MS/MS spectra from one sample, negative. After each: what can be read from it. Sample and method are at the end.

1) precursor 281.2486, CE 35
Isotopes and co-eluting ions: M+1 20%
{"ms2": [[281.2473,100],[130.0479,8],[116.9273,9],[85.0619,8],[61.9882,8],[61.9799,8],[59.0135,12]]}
Tentative composition C18H33O2-. tR 13.8 min.

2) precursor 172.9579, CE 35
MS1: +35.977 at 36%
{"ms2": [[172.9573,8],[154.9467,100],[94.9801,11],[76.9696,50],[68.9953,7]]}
Reads as inorganic or metal-containing ion. tR 13.8 min.

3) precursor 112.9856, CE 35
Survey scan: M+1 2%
{"ms2": [[68.9953,100,"CF3-"],[40.0188,4]]}
[M-H]- of C2HF3O2; a weak lead is Trifluoroacetic acid, O=C(O)C(F)(F)F or something close to it. tR 13.8 min.
Candidates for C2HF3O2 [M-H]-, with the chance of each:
- Trifluoroacetic acid, O=C(O)C(F)(F)F 49%
- none of these 51%

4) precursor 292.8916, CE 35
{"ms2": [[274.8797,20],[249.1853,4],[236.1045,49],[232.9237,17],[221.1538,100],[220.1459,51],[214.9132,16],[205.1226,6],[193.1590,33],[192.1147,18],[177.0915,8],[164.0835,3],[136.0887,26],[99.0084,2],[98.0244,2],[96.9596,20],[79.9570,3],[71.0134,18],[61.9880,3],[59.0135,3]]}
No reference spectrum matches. No confident formula. Low-mass fragments fit 71.0134 C3H3O2-. The spectrum may be mixed. tR 13.8 min.

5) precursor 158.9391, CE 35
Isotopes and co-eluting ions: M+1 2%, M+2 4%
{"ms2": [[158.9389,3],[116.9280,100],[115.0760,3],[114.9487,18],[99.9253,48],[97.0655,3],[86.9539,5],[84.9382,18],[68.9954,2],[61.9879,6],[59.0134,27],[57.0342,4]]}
Reads as inorganic or metal-containing ion. tR 13.8 min.

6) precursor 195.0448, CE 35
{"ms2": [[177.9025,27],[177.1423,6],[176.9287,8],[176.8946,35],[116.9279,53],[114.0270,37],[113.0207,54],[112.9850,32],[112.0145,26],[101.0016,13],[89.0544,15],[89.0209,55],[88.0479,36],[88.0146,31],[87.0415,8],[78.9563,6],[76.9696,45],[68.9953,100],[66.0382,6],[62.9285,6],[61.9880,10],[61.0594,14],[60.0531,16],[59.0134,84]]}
Tentative composition C5H11N2O4S-. The call may need more than this one scan. Much of the strong signal is not assigned to this ion. The spectrum may be mixed. tR 13.8 min.

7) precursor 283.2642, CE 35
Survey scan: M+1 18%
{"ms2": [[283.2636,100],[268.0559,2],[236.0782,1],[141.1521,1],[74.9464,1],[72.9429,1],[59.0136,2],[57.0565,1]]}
The ion is C18H35O2-. tR 13.8 min.

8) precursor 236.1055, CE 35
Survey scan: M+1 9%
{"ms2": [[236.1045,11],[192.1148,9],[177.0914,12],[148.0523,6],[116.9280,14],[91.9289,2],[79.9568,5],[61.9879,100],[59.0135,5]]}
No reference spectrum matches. Ranked ion formulas (unconfirmed): C9H19NO4P- (62% of fragment height). tR 13.8 min.

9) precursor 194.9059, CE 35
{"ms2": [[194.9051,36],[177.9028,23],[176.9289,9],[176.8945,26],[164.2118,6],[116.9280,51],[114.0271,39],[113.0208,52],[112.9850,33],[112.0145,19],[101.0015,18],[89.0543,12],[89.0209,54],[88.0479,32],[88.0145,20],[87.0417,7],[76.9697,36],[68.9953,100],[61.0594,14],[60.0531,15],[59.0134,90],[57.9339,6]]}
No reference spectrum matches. No confident formula. Neutral losses: H2O to 176.8945. tR 13.8 min.

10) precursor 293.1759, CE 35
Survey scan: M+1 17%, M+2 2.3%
{"ms2": [[293.1772,8,"precursor"],[275.8805,3],[274.8805,22],[249.1859,6],[236.1052,46,"C13H16O4-•"],[232.9244,16],[221.1545,100,"C14H21O2-"],[220.1466,45,"C14H20O2-•"],[218.0943,2],[214.9138,17],[205.1230,5,"C13H17O2-"],[193.1595,28,"C13H21O-"],[192.1153,18,"C12H16O2-•"],[177.0918,7,"C11H13O2-"],[164.0841,2],[136.0890,18,"C9H12O-•"],[96.9597,18],[71.0135,18,"C3H3O2-"],[68.9956,2],[61.9881,2]]}
[M-H]- of C17H26O4; probably CC(C)(C)C1=CC(O)(CCC(=O)O)C=C(C(C)(C)C)C1=O or a near isomer. Class: Prenol lipids. tR 13.8 min.
Candidates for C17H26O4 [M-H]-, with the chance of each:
- CC(C)(C)C1=CC(O)(CCC(=O)O)C=C(C(C)(C)C)C1=O 44%
- none of these 56%

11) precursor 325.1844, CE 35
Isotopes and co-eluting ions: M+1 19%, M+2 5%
{"ms2": [[325.1833,87,"precursor"],[198.0347,4],[197.0271,10,"C9H9O3S-"],[184.0191,20,"C8H8O3S-•"],[183.0113,100,"C8H7O3S-"],[170.0037,3],[119.0497,2],[79.9569,3],[59.0135,2]]}
[M-H]- of C18H30O3S; a weak lead is 4-dodecan-6-ylbenzenesulfonic acid, CCCCCCC(CCCCC)c1ccc(S(=O)(=O)O)cc1 or something close to it. tR 13.8 min.
Candidates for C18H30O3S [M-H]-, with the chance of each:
- 4-dodecan-3-ylbenzenesulfonic acid, CCCCCCCCCC(CC)c1ccc(S(=O)(=O)O)cc1 30%
- 4-dodecan-2-ylbenzenesulfonic acid, CCCCCCCCCCC(C)c1ccc(S(=O)(=O)O)cc1 9%
- 4-dodecan-6-ylbenzenesulfonic acid, CCCCCCC(CCCCC)c1ccc(S(=O)(=O)O)cc1 3%
- 4-(4,6,8-trimethylnonan-3-yl)benzenesulfonic acid, CCC(c1ccc(S(=O)(=O)O)cc1)C(C)CC(C)CC(C)C 3%
- none of these 55%

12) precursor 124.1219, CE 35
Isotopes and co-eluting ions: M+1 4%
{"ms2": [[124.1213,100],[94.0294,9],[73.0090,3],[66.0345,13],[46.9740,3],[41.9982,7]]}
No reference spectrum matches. No confident formula. tR 13.8 min.

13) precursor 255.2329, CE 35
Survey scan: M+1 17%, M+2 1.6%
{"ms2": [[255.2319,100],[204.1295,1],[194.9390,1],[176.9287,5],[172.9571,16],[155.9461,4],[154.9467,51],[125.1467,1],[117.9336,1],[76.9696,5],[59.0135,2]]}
The ion is C16H31O2-. tR 13.8 min.

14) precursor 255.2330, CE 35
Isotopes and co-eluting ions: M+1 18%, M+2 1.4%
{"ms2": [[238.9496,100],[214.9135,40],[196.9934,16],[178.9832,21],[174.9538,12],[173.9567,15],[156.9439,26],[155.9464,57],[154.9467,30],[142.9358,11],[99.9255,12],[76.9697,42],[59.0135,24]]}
The ion is C16H31O2-. A better scan would help confirm this. Much of the strong signal is not assigned to this ion. tR 13.8 min.

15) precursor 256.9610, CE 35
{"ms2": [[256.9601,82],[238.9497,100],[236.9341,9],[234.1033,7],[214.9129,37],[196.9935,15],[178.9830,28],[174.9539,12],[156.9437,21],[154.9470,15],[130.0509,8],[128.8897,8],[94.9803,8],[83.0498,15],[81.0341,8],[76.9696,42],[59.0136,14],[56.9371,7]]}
Reads as inorganic or metal-containing ion. tR 13.8 min.

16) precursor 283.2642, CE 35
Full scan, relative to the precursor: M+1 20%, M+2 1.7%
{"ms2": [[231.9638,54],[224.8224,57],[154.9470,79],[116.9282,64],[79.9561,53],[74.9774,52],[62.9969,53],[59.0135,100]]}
The ion is C18H35O2-. Much of the strong signal is not assigned to this ion. tR 13.8 min.

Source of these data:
Sample origin: Homo sapiens
MS platform: Thermo Orbitrap Fusion Lumos Tribrid
This injection: time: day 28 after CAR T infusion; clinical group: leukemia, long-term responder to CD19 CAR T therapy; treatment: CD19 CAR T cell therapy; method: HILIC negative; material: bone marrow serum; sample source: Bone marrow serum
Study: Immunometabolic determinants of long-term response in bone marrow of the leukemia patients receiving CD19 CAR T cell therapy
